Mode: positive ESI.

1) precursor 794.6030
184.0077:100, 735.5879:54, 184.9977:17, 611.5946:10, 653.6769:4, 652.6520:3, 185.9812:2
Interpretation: Tentatively the lipid PC 38:3 (C46H86NO8P, [M+H-H2O]+). A better scan would help confirm this. It comes off at 54.5 min.

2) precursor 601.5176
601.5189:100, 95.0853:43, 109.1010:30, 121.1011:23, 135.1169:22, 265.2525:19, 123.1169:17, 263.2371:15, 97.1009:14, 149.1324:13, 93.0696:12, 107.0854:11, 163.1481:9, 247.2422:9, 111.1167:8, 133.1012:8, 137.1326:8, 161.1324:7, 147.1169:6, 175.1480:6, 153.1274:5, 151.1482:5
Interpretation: Tentative composition C39H69O4+. It comes off at 54.4 min.
Peak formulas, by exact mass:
m/z 601.5189 precursor
m/z 265.2525 C18H33O+
m/z 263.2371 C18H31O+
m/z 247.2422 C18H31+
m/z 175.1480 C13H19+
m/z 163.1481 C12H19+
m/z 161.1324 C12H17+
m/z 153.1274 C10H17O+
m/z 151.1482 C11H19+
m/z 149.1324 C11H17+
m/z 147.1169 C11H15+
m/z 137.1326 C10H17+
m/z 135.1169 C10H15+
m/z 133.1012 C10H13+
m/z 123.1169 C9H15+
m/z 121.1011 C9H13+
m/z 111.1167 C8H15+
m/z 109.1010 C8H13+
m/z 107.0854 C8H11+
m/z 97.1009 C7H13+
m/z 95.0853 C7H11+
m/z 93.0696 C7H9+

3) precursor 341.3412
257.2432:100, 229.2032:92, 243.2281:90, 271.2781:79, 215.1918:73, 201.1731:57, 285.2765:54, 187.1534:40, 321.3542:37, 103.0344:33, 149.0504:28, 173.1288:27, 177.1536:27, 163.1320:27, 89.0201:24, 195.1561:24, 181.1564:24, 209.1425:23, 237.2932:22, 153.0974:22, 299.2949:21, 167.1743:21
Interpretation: Mass differences fit C3H6 to 299.2949. It comes off at 54.3 min.

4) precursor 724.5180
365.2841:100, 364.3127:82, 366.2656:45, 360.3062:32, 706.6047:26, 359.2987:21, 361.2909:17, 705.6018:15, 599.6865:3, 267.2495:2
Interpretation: Tentative composition C41H73NO7P+. What was isolated is the M+2 isotope of that ion. It comes off at 53.2 min.

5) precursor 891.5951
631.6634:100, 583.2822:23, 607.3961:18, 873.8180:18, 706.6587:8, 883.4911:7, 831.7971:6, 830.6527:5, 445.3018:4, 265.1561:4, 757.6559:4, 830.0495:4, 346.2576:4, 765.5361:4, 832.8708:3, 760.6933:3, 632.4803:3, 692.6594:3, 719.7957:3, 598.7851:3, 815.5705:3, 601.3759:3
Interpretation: Tentative composition C47H88O13P+. A better scan would help confirm this. Some main peaks are unassigned, so the spectrum may be mixed. It comes off at 53.4 min.

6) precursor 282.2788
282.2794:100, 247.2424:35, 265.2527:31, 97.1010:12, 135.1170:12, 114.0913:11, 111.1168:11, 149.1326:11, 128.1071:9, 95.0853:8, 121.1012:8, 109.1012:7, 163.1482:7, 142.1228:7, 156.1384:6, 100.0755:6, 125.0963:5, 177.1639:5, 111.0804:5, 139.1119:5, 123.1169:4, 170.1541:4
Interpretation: Tentatively the lipid FA 18:1 amide (C18H35NO, [M+H]+). It comes off at 53.3 min.
Peak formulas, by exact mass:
m/z 282.2794 precursor
m/z 265.2527 C18H33O+ (NH3 lost)
m/z 247.2424 C18H31+ (H2O + NH3 lost)
m/z 170.1541 C10H20NO+
m/z 156.1384 C9H18NO+
m/z 149.1326 C11H17+
m/z 142.1228 C8H16NO+
m/z 139.1119 C9H15O+
m/z 135.1170 C10H15+
m/z 128.1071 C7H14NO+
m/z 125.0963 C8H13O+
m/z 123.1169 C9H15+
m/z 121.1012 C9H13+
m/z 114.0913 C6H12NO+
m/z 111.1168 C8H15+
m/z 111.0804 C7H11O+
m/z 109.1012 C8H13+
m/z 100.0755 C5H10NO+
m/z 97.1010 C7H13+
m/z 95.0853 C7H11+

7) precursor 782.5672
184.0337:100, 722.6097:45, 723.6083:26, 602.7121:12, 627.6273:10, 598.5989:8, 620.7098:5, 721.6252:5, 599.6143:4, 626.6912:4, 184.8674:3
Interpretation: Tentative composition C44H81NO8P+. A better scan would help confirm this. It comes off at 54.4 min.

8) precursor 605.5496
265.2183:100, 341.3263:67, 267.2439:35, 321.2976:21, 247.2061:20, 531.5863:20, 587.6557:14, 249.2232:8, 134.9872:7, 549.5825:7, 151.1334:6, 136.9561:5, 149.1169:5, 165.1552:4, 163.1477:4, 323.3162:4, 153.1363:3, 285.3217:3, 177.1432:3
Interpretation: Composition C39H73O4+; not identified further. A better scan would help confirm this. It comes off at 54.2 min.

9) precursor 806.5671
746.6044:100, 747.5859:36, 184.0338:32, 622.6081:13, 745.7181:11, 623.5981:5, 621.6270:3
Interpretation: Composition C46H81NO8P+; not identified further. A better scan would help confirm this. Some main peaks are unassigned, so the spectrum may be mixed. It comes off at 53.0 min.

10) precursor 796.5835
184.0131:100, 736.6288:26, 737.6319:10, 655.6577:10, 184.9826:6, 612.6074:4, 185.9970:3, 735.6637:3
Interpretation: Tentative composition C45H83NO8P+. Likely class: Glycerophospholipids. A better scan would help confirm this. It comes off at 54.7 min.

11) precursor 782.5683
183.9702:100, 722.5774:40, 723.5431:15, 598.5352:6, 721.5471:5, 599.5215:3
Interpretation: Tentative composition C44H81NO8P+. A better scan would help confirm this. Some main peaks are unassigned, so the spectrum may be mixed. It comes off at 53.3 min.

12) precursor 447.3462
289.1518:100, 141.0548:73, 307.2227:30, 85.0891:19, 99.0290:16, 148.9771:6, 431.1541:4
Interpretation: Tentative composition C28H47O4+. Some main peaks are unassigned, so the spectrum may be mixed. It comes off at 54.9 min.

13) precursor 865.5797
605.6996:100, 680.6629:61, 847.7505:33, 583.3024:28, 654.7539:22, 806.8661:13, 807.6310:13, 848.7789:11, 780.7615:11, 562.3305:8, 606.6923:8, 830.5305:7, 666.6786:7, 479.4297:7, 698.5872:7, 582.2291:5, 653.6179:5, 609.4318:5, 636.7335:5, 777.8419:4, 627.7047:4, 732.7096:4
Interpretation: Tentative composition C45H86O13P+. Another ion of the same compound would help confirm this. Some main peaks are unassigned, so the spectrum may be mixed. It comes off at 52.9 min.

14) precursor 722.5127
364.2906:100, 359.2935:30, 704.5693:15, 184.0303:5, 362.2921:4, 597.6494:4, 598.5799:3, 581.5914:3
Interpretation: Composition C41H73NO7P+; not identified further. A better scan would help confirm this. It comes off at 53.0 min.

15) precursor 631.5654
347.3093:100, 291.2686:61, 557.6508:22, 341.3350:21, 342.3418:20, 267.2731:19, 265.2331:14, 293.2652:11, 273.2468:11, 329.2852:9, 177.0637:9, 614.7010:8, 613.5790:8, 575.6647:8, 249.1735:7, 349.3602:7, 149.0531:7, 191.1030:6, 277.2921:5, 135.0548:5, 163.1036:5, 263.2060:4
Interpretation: Tentative composition C41H75O4+. It comes off at 53.0 min.

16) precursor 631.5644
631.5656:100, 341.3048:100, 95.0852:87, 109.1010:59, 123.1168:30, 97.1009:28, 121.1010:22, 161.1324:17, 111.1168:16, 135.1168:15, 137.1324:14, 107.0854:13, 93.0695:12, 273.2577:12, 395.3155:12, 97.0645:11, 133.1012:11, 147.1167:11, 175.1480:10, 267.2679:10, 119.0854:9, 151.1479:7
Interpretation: C41H75O4+; most likely C41H76O5 as [M+H-H2O]+. No structure assigned. Likely class: Glycerolipids. It comes off at 54.0 min.
Peak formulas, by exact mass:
m/z 631.5656 precursor
m/z 395.3155 C24H43O4+
m/z 341.3048 C21H41O3+
m/z 273.2577 C20H33+
m/z 267.2679 C18H35O+
m/z 175.1480 C13H19+
m/z 161.1324 C12H17+
m/z 151.1479 C11H19+
m/z 147.1167 C11H15+
m/z 137.1324 C10H17+
m/z 135.1168 C10H15+
m/z 133.1012 C10H13+
m/z 123.1168 C9H15+
m/z 121.1010 C9H13+
m/z 119.0854 C9H11+
m/z 111.1168 C8H15+
m/z 109.1010 C8H13+
m/z 107.0854 C8H11+
m/z 97.1009 C7H13+
m/z 97.0645 C6H9O+
m/z 95.0852 C7H11+
m/z 93.0695 C7H9+

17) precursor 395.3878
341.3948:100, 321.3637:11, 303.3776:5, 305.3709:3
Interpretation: Tentative composition C26H51O2+. A better scan would help confirm this. Some main peaks are unassigned, so the spectrum may be mixed. It comes off at 54.3 min.

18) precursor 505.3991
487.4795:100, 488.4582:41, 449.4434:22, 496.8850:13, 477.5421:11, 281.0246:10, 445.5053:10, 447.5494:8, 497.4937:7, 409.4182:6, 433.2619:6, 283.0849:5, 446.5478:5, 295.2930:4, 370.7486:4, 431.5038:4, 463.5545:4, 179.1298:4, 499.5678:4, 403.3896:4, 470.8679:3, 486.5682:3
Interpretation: Tentative composition C30H53N2O4+. A better scan would help confirm this. It comes off at 53.9 min.

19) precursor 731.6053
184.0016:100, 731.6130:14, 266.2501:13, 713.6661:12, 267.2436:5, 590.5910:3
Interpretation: Composition C41H84N2O6P+; not identified further. A better scan would help confirm this. It comes off at 54.8 min.

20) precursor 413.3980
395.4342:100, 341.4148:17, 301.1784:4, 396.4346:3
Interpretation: Tentative composition C26H53O3+. A better scan would help confirm this. Some main peaks are unassigned, so the spectrum may be mixed. It comes off at 54.4 min.

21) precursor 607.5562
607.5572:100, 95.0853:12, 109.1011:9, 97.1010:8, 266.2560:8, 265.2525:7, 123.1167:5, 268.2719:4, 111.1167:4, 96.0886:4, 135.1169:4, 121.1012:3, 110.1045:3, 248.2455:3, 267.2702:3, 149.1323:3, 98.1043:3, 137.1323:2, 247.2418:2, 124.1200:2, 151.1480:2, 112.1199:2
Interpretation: Low-mass fragments fit 151.1480 C11H19+, 149.1323 C11H17+, 137.1323 C10H17+, 135.1169 C10H15+, 123.1167 C9H15+, 121.1012 C9H13+, 111.1167 C8H15+, 109.1011 C8H13+, 97.1010 C7H13+, 95.0853 C7H11+. It comes off at 53.4 min.

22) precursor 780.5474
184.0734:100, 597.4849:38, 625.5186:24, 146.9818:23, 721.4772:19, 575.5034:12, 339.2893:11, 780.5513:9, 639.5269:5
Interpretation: Tentative composition C42H80NNaO8P+. Likely class: Glycerophospholipids. It comes off at 54.5 min.
Peak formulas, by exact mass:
m/z 780.5513 precursor
m/z 721.4772 C39H71NaO8P+ (C3H9N lost)
m/z 575.5034 C37H67O4+
m/z 339.2893 C21H39O3+
m/z 146.9818 C2H5NaO4P+

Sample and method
Species: Homo sapiens
Instrument: LTQ Orbitrap Velos
Study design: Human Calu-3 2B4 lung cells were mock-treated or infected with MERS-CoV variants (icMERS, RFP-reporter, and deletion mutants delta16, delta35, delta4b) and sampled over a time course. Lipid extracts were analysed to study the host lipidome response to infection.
Treatment: MERS-CoV delta16 mutant infection
Material: Calu-3 2B4 cells
Method: lipidomics, positive mode
Time: 12 hours
Project: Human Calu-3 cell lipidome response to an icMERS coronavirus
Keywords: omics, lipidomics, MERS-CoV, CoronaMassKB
